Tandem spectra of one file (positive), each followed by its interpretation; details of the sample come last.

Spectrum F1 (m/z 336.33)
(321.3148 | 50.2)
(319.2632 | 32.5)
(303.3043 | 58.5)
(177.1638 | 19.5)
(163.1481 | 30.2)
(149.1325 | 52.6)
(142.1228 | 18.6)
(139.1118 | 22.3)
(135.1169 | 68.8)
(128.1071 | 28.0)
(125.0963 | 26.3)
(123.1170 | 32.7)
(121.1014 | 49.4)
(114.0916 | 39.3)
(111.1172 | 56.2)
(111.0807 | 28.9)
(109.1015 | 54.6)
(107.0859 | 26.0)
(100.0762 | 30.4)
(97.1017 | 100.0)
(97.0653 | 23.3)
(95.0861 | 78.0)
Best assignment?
By mass alone: 135.1169 C10H15+, 125.0963 C8H13O+, 123.1170 C9H15+, 121.1014 C9H13+, 114.0916 C6H12NO+, 111.1172 C8H15+, 111.0807 C7H11O+, 109.1015 C8H13+, 107.0859 C8H11+, 100.0762 C5H10NO+, 97.1017 C7H13+, 97.0653 C6H9O+, 95.0861 C7H11+. Observed at 2538 s.

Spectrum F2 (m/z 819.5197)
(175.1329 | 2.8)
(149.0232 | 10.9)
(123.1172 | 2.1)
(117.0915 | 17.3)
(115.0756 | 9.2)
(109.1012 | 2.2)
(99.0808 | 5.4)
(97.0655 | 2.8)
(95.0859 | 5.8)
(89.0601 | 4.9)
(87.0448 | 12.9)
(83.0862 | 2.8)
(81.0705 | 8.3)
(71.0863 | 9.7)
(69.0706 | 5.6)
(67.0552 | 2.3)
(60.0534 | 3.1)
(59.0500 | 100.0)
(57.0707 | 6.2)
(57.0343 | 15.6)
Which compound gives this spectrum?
By mass alone: 117.0915 C6H13O2+, 115.0756 C6H11O2+, 99.0808 C6H11O+, 95.0859 C7H11+, 87.0448 C4H7O2+, 81.0705 C6H9+, 71.0863 C5H11+, 69.0706 C5H9+, 59.0500 C3H7O+, 57.0707 C4H9+, 57.0343 C3H5O+. Observed at 2528 s.

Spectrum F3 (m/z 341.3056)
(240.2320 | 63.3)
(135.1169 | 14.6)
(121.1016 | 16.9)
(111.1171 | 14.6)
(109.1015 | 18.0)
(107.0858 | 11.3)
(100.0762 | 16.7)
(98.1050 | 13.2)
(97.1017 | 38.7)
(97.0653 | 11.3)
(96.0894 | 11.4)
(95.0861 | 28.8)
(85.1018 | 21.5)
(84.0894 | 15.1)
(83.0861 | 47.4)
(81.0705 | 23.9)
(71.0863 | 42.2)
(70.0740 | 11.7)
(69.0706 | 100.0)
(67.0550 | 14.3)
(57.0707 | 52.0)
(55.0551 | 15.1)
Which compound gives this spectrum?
By mass alone: 135.1169 C10H15+, 121.1016 C9H13+, 111.1171 C8H15+, 109.1015 C8H13+, 107.0858 C8H11+, 100.0762 C5H10NO+, 97.1017 C7H13+, 97.0653 C6H9O+, 95.0861 C7H11+, 85.1018 C6H13+, 83.0861 C6H11+, 81.0705 C6H9+, 71.0863 C5H11+, 69.0706 C5H9+, 67.0550 C5H7+, 57.0707 C4H9+. Observed at 2524 s.

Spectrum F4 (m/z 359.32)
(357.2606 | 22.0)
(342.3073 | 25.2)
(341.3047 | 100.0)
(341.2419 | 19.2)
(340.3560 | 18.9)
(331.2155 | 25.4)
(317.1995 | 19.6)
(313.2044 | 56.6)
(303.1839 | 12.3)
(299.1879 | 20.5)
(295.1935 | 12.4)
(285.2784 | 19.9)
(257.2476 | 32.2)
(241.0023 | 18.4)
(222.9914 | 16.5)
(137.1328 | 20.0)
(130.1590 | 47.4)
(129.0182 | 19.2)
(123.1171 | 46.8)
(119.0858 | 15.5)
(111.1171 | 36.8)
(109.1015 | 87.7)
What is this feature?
By mass alone: 137.1328 C10H17+, 130.1590 C8H20N+, 123.1171 C9H15+, 119.0858 C9H11+, 111.1171 C8H15+, 109.1015 C8H13+. Observed at 2530 s.

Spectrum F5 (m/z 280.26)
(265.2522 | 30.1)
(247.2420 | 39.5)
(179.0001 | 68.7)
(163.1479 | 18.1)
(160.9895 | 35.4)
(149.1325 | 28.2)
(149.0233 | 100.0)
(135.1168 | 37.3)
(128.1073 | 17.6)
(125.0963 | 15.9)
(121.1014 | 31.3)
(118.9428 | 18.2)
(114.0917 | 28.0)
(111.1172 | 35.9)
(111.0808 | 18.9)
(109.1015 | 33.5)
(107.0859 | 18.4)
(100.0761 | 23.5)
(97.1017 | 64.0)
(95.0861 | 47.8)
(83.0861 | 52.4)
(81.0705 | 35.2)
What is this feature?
No confident match or formula. Observed at 2536 s.

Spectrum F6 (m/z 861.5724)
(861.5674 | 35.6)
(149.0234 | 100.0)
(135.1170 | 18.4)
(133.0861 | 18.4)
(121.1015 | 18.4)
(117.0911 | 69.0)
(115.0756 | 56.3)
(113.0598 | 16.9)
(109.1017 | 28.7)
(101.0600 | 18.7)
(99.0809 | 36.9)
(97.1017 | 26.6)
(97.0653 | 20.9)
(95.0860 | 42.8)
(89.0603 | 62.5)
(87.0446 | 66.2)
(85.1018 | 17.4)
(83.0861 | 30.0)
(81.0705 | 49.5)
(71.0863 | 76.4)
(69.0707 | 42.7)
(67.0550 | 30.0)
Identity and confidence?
By mass alone: 135.1170 C10H15+, 121.1015 C9H13+, 115.0756 C6H11O2+, 113.0598 C6H9O2+, 109.1017 C8H13+, 101.0600 C5H9O2+, 99.0809 C6H11O+, 97.1017 C7H13+, 97.0653 C6H9O+, 95.0860 C7H11+, 89.0603 C4H9O2+, 87.0446 C4H7O2+, 85.1018 C6H13+, 83.0861 C6H11+, 81.0705 C6H9+, 71.0863 C5H11+, 69.0707 C5H9+, 67.0550 C5H7+. Possible markers: 89.0603 (polyethylene glycol unit). Observed at 2528 s.

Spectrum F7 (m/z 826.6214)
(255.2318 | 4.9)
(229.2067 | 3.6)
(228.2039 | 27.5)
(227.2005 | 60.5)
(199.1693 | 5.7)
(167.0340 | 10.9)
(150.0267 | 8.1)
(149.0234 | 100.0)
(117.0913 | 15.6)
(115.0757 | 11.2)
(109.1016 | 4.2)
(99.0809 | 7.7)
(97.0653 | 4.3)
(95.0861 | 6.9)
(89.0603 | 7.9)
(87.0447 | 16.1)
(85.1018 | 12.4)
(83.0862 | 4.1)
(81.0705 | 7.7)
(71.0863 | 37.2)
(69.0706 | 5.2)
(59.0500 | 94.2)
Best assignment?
By mass alone: 117.0913 C6H13O2+, 115.0757 C6H11O2+, 99.0809 C6H11O+, 95.0861 C7H11+, 89.0603 C4H9O2+, 87.0447 C4H7O2+, 85.1018 C6H13+, 81.0705 C6H9+, 71.0863 C5H11+, 69.0706 C5H9+, 59.0500 C3H7O+. Observed at 2531 s.

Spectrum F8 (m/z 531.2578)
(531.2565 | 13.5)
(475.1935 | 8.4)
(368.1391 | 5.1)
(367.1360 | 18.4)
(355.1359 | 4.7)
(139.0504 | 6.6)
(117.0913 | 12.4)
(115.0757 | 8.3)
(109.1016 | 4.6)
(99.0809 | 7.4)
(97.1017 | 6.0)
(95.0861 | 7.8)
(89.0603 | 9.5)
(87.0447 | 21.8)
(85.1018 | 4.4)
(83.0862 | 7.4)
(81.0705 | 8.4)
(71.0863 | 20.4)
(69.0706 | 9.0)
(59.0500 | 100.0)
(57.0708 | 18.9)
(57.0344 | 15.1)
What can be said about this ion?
By mass alone: 139.0504 C6H7N2O2+, 117.0913 C6H13O2+, 115.0757 C6H11O2+, 99.0809 C6H11O+, 97.1017 C7H13+, 95.0861 C7H11+, 89.0603 C4H9O2+, 87.0447 C4H7O2+, 83.0862 C6H11+, 81.0705 C6H9+, 71.0863 C5H11+, 69.0706 C5H9+, 59.0500 C3H7O+. Observed at 2537 s.

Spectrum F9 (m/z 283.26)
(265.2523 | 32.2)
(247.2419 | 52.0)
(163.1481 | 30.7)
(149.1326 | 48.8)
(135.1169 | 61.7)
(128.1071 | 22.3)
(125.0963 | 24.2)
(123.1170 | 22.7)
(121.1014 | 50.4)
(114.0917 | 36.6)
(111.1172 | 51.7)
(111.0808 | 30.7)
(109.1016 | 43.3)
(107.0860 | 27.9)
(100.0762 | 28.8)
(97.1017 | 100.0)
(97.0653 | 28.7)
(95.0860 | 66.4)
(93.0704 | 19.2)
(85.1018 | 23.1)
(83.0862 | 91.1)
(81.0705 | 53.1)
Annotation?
By mass alone: 83.0862 C6H11+, 81.0705 C6H9+. Observed at 2539 s.

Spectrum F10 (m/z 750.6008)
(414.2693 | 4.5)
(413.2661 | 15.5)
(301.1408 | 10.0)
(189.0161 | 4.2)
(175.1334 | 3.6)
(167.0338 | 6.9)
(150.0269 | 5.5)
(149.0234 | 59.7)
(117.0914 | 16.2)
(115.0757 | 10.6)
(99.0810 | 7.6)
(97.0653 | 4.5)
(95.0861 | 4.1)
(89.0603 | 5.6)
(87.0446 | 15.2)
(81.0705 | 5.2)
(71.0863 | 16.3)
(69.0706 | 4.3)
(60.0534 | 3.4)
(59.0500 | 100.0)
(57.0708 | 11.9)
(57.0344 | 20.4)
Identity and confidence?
By mass alone: 117.0914 C6H13O2+, 115.0757 C6H11O2+, 99.0810 C6H11O+, 89.0603 C4H9O2+, 87.0446 C4H7O2+, 81.0705 C6H9+, 71.0863 C5H11+, 59.0500 C3H7O+. Observed at 2527 s.

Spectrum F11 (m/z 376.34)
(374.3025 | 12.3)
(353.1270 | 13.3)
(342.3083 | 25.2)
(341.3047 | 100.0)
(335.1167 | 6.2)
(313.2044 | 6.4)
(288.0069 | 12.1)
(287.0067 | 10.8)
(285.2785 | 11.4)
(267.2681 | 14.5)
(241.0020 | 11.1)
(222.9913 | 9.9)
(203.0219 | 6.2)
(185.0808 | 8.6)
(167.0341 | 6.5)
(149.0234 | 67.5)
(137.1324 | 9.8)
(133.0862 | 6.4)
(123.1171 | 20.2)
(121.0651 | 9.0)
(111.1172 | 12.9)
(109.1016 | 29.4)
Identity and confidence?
By mass alone: 137.1324 C10H17+, 133.0862 C6H13O3+, 123.1171 C9H15+, 121.0651 C8H9O+, 111.1172 C8H15+, 109.1016 C8H13+. Observed at 2536 s.

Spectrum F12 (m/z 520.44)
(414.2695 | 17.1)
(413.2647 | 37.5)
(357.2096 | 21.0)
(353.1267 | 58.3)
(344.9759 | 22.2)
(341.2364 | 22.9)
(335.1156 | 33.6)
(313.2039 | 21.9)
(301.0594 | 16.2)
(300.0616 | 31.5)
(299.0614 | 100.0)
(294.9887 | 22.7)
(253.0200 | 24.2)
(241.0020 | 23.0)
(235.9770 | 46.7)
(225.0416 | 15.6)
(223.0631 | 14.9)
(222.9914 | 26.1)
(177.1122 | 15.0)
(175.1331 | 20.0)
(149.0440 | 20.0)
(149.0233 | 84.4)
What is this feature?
No annotation. Observed at 2531 s.

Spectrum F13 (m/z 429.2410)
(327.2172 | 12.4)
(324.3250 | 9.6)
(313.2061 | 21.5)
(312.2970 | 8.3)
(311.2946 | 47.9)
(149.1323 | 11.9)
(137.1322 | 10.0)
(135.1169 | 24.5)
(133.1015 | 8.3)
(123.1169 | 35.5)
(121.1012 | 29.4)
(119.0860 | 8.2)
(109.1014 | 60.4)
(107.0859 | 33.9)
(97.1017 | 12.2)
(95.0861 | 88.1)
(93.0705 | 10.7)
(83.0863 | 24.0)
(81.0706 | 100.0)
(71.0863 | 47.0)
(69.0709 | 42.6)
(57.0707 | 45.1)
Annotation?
By mass alone: 135.1169 C10H15+, 133.1015 C10H13+, 123.1169 C9H15+, 121.1012 C9H13+, 119.0860 C9H11+, 109.1014 C8H13+, 107.0859 C8H11+, 97.1017 C7H13+, 95.0861 C7H11+, 93.0705 C7H9+, 83.0863 C6H11+, 81.0706 C6H9+, 71.0863 C5H11+, 57.0707 C4H9+. Observed at 2539 s.

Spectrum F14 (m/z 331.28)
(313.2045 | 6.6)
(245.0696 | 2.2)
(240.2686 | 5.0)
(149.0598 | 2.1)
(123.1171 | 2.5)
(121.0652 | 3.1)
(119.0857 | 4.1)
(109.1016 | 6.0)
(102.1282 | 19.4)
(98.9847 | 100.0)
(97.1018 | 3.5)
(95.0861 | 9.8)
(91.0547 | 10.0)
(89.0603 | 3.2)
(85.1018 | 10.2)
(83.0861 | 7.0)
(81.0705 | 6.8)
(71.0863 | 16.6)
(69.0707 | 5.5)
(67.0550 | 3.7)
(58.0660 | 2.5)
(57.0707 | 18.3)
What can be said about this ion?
By mass alone: 109.1016 C8H13+, 102.1282 C6H16N+, 95.0861 C7H11+, 91.0547 C7H7+, 85.1018 C6H13+, 83.0861 C6H11+, 81.0705 C6H9+, 71.0863 C5H11+, 69.0707 C5H9+. Observed at 2538 s.

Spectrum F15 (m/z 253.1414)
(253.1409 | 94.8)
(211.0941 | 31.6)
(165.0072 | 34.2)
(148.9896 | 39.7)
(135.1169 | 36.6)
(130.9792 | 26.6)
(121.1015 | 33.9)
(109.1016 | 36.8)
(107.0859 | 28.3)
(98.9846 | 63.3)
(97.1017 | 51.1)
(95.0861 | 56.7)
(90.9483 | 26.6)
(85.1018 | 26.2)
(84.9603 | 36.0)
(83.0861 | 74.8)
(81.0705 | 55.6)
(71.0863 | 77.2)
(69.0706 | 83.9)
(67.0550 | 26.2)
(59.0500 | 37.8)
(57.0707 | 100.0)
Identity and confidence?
By mass alone: 109.1016 C8H13+, 97.1017 C7H13+, 95.0861 C7H11+, 85.1018 C6H13+, 83.0861 C6H11+, 81.0705 C6H9+, 71.0863 C5H11+, 69.0706 C5H9+, 67.0550 C5H7+, 59.0500 C3H7O+. Observed at 2524 s.

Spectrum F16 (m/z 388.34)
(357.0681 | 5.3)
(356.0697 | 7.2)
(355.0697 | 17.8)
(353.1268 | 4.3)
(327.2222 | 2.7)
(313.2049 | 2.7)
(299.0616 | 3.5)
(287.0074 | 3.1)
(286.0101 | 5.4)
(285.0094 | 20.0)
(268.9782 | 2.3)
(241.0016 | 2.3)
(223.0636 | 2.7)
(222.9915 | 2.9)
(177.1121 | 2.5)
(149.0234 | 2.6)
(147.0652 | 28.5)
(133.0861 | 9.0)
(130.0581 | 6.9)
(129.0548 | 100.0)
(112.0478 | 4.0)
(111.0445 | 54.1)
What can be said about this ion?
By mass alone: 133.0861 C6H13O3+, 129.0548 C6H9O3+, 111.0445 C6H7O2+. Observed at 2536 s.

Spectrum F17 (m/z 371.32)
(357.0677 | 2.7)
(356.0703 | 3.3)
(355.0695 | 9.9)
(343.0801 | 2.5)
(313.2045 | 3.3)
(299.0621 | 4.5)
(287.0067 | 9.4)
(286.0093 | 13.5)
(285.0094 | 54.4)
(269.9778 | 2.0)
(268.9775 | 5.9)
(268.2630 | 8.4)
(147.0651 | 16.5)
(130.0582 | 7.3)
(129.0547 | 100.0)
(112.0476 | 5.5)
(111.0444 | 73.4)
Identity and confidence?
By mass alone: 129.0547 C6H9O3+, 111.0444 C6H7O2+. Observed at 2531 s.

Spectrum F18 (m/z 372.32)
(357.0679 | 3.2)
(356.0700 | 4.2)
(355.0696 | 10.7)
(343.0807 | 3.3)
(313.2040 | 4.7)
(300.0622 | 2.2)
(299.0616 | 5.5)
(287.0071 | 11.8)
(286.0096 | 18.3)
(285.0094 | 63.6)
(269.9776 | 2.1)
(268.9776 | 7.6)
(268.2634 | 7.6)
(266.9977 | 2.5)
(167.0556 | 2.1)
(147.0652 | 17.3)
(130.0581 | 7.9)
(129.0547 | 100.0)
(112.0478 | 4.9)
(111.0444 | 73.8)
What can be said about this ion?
By mass alone: 129.0547 C6H9O3+, 111.0444 C6H7O2+. Observed at 2531 s.

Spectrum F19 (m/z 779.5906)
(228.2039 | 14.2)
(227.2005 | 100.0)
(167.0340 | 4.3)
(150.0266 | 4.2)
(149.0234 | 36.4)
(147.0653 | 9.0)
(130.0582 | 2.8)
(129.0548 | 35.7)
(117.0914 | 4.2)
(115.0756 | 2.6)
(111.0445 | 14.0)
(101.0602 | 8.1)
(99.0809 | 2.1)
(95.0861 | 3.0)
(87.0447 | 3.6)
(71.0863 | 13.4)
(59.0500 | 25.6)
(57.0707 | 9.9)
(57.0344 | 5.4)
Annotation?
By mass alone: 129.0548 C6H9O3+, 111.0445 C6H7O2+, 101.0602 C5H9O2+, 71.0863 C5H11+, 59.0500 C3H7O+. Observed at 2539 s.

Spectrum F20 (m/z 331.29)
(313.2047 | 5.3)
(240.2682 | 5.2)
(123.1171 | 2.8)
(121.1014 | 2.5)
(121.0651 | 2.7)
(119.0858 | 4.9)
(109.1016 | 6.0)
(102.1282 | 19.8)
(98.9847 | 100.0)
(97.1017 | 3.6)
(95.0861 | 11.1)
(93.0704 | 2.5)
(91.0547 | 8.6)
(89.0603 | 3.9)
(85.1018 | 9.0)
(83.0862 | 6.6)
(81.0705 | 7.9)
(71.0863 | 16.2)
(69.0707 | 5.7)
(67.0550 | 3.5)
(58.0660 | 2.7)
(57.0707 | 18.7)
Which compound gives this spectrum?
By mass alone: 109.1016 C8H13+, 102.1282 C6H16N+, 95.0861 C7H11+, 91.0547 C7H7+, 85.1018 C6H13+, 83.0862 C6H11+, 81.0705 C6H9+, 71.0863 C5H11+, 69.0707 C5H9+, 57.0707 C4H9+. Observed at 2526 s.

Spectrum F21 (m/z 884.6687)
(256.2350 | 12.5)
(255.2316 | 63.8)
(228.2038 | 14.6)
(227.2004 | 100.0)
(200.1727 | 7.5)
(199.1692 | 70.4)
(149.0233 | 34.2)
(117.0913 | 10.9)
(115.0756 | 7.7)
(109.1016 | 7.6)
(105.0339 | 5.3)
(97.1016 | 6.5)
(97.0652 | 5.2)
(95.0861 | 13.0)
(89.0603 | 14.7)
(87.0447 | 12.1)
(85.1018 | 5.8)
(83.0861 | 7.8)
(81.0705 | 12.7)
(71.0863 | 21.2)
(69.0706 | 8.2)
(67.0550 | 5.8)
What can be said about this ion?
By mass alone: 117.0913 C6H13O2+, 115.0756 C6H11O2+, 109.1016 C8H13+, 97.1016 C7H13+, 97.0652 C6H9O+, 95.0861 C7H11+, 89.0603 C4H9O2+, 87.0447 C4H7O2+, 85.1018 C6H13+, 83.0861 C6H11+, 81.0705 C6H9+, 71.0863 C5H11+, 69.0706 C5H9+, 67.0550 C5H7+. Observed at 2531 s.

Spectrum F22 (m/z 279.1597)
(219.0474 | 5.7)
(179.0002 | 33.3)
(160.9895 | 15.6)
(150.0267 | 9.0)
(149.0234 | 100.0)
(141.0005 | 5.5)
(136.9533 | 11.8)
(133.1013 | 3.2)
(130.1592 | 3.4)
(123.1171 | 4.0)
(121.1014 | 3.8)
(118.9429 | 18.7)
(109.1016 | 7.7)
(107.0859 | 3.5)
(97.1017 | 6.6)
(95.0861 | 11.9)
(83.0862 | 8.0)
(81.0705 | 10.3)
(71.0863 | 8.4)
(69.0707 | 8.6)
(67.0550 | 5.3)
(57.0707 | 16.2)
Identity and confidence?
By mass alone: 109.1016 C8H13+, 97.1017 C7H13+, 95.0861 C7H11+, 83.0862 C6H11+, 81.0705 C6H9+, 71.0863 C5H11+, 69.0707 C5H9+, 67.0550 C5H7+. Observed at 2535 s.

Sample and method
Sample origin: Theonella swinhoei
Instrument: Q Exactive
Preparation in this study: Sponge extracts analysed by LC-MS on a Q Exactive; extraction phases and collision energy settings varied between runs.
Data set: Theonella swinhoei (white chemotype)
